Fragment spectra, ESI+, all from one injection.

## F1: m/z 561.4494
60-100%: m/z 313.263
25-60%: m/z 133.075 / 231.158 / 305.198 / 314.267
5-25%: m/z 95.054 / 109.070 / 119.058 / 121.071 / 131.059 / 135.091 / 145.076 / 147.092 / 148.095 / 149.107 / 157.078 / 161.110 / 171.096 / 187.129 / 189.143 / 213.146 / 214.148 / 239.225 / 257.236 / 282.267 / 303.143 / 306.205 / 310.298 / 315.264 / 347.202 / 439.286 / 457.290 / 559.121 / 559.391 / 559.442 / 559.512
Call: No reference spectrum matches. No confident formula. Fragments with one fitting formula: 149.107 C9H13N2+, 145.076 C9H9N2+. Elutes at 8.5 min.

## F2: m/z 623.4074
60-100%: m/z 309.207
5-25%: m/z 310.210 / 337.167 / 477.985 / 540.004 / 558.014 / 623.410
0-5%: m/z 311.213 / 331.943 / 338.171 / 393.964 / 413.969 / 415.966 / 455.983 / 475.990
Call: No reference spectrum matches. Ranked ion formulas (unconfirmed): C37H55N2O6+ (42% of fragment height). Elutes at 8.6 min.

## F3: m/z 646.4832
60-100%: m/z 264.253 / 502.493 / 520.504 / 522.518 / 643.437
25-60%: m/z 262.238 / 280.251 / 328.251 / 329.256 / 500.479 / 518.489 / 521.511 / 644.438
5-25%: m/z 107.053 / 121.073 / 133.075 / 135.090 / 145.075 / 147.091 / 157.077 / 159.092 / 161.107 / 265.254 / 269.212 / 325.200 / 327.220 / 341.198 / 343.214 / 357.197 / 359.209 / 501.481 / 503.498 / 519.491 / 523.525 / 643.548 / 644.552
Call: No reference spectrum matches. No confident formula. Fragments with one fitting formula: 161.107 C10H13N2+, 145.075 C9H9N2+. Elutes at 8.6 min.

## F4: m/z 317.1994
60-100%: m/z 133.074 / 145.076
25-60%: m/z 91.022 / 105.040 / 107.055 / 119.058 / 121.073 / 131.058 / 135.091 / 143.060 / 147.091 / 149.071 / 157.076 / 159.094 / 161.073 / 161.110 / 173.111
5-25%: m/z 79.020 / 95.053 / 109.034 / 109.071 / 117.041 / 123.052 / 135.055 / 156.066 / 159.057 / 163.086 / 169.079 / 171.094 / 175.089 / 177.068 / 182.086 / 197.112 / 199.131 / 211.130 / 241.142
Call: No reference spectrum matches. No confident formula. Fragments with one fitting formula: 145.076 C9H9N2+, 143.060 C9H7N2+. Elutes at 9.1 min.

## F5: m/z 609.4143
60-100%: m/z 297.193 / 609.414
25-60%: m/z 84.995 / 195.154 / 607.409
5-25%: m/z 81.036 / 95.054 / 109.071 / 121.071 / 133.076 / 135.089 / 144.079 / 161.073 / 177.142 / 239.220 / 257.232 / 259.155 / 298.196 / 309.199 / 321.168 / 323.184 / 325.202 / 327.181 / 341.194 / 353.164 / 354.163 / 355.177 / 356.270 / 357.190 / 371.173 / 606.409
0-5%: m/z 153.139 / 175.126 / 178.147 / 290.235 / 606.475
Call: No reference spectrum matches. No confident formula. Fragments with one fitting formula: 153.139 C9H17N2+. Elutes at 9.3 min.

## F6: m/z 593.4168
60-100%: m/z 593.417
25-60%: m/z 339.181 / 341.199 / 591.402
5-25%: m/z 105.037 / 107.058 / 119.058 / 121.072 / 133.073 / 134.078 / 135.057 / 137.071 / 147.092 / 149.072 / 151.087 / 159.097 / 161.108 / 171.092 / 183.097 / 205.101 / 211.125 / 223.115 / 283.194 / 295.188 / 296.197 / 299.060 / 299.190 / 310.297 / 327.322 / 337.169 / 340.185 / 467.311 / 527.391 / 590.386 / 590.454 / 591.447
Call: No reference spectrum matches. No confident formula. Fragments with one fitting formula: 171.092 C11H11N2+, 137.071 C7H9N2O+. Elutes at 9.5 min.

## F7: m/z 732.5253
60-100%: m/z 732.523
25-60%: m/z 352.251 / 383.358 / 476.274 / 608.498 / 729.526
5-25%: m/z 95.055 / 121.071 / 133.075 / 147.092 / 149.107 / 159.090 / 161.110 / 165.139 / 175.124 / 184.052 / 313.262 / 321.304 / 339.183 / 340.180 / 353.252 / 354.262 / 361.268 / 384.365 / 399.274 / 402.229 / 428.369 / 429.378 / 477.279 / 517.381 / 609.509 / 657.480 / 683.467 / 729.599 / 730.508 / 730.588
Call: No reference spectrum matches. No confident formula. Fragments with one fitting formula: 165.139 C10H17N2+, 149.107 C9H13N2+. Elutes at 9.7 min.

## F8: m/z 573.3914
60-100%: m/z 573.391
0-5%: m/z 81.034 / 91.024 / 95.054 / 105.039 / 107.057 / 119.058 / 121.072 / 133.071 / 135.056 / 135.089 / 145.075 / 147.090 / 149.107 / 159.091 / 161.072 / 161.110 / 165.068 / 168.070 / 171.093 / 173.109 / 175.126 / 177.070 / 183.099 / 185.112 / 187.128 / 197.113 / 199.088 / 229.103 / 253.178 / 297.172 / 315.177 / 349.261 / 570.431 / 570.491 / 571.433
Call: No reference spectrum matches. No confident formula. Fragments with one fitting formula: 149.107 C9H13N2+, 145.075 C9H9N2+. Elutes at 9.7 min.

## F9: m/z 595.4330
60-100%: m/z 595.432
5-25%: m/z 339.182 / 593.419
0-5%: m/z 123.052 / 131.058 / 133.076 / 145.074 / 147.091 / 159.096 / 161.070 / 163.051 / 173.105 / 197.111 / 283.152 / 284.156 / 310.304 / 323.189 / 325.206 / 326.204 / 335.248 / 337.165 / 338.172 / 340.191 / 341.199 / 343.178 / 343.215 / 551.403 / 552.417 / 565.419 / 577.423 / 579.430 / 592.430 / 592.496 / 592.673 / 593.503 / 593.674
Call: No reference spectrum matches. No confident formula. Elutes at 9.7 min.

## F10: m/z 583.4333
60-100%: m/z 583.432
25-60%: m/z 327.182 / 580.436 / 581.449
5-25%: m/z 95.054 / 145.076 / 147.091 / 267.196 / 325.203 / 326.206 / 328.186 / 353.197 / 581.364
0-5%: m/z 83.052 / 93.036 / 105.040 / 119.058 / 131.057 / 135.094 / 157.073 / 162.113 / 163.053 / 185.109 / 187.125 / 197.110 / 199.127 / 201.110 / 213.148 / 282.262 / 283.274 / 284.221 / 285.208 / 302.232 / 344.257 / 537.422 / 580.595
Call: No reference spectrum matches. No confident formula. Fragments with one fitting formula: 162.113 C7H16NO3+, 145.076 C9H9N2+. Elutes at 9.8 min.

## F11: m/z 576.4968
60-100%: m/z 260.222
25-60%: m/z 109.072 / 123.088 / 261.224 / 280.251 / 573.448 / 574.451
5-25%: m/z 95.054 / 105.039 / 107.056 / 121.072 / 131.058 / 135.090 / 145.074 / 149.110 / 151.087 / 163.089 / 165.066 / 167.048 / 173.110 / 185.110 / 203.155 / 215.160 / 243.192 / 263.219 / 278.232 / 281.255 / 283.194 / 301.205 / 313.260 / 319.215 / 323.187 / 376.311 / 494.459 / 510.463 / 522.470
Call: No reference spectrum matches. No confident formula. Fragments with one fitting formula: 151.087 C8H11N2O+. Elutes at 9.8 min.

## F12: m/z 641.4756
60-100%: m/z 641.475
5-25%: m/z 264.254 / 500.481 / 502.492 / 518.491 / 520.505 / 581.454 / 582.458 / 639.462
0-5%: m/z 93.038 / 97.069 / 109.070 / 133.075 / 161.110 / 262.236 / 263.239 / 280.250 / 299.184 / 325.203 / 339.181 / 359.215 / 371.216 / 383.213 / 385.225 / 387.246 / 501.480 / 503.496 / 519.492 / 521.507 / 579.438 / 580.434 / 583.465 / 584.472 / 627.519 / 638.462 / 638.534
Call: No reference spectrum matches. No confident formula. Mass differences fit C2H4O2 to 581.454. Elutes at 10.0 min.

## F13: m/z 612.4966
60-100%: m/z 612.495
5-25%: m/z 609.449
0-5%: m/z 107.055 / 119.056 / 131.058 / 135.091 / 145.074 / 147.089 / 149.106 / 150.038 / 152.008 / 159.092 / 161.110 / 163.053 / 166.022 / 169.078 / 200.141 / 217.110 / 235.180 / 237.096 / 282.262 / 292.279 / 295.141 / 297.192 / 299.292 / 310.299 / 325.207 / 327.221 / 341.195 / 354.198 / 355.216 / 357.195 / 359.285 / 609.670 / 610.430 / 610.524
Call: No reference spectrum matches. No confident formula. Elutes at 10.1 min.

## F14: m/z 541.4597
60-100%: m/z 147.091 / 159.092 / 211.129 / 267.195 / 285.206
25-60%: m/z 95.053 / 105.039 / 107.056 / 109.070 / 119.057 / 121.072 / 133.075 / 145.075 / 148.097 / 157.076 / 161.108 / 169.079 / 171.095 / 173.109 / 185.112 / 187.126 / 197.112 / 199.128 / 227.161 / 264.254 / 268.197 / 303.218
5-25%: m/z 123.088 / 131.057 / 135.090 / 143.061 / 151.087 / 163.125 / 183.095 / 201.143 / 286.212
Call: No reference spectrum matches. No confident formula. Fragments with one fitting formula: 143.061 C9H7N2+. Elutes at 10.1 min.

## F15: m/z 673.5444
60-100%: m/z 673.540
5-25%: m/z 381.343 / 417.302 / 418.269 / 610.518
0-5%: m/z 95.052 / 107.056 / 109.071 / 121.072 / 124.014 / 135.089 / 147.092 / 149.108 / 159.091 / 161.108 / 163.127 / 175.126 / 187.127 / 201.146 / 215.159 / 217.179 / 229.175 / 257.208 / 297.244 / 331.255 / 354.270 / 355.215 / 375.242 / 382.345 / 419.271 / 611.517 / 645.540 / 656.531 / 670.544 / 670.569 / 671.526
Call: Tentative composition C42H73O6+. This scan alone may not settle the call. Elutes at 10.5 min.

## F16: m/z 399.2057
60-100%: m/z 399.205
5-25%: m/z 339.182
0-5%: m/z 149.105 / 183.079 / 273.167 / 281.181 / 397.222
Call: Tentative composition C21H29FN2NaO3+. This scan alone may not settle the call. Elutes at 11.4 min.

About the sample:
Species: Sarcophyton glaucum
MS platform: maXis
Material: soft coral crude extract
Setting: West Channel
Latitude and longitude as deposited: 7.54 N, 134.47 E
Strain: S. glaucum clade D
Method: C18 reverse phase, ESI positive, maXis
Extract: dichloromethane-methanol (1:1)
Dataset: Sarcophyton coral samples from Palau
